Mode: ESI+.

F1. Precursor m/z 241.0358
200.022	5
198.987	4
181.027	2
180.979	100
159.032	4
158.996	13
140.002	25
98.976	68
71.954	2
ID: Likely metal adduct ion. (p = 0.53). Retention time: 17.8 min.

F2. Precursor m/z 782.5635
782.566	100	C44H81NO8P+ precursor
724.519	1
723.492	2
723.469	1
599.489	2
577.538	1
537.486	3	C34H65O4+
523.473	4	C33H63O4+
509.460	4	C32H61O4+
395.071	1
184.073	13	C5H15NO4P+
146.983	1
ID: Tentatively the lipid PC 36:4 (C44H80NO8P, [M+H]+). (p = 0.66). Retention time: 17.6 min.

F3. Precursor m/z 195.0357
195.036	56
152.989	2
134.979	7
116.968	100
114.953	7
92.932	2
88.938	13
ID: Likely inorganic or metal-containing ion. (p = 0.80). Retention time: 19.7 min.

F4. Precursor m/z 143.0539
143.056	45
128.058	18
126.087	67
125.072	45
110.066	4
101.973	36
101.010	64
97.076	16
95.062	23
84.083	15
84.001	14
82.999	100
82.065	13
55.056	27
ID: Unknown. Retention time: 18.0 min.

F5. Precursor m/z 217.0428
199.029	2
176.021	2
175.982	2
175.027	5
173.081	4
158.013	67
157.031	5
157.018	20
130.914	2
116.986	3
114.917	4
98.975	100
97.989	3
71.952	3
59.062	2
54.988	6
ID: Probably not a sample metabolite as such: iron adduct ion, FeC10H13N2+. (p = 0.71). Retention time: 18.7 min.

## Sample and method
Organism: Homo sapiens
Study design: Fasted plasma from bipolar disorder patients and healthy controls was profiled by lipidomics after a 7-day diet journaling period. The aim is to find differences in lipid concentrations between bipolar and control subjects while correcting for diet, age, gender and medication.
Method: positive mode QTOF
Material: fasted plasma
Clinical group: healthy control
Study: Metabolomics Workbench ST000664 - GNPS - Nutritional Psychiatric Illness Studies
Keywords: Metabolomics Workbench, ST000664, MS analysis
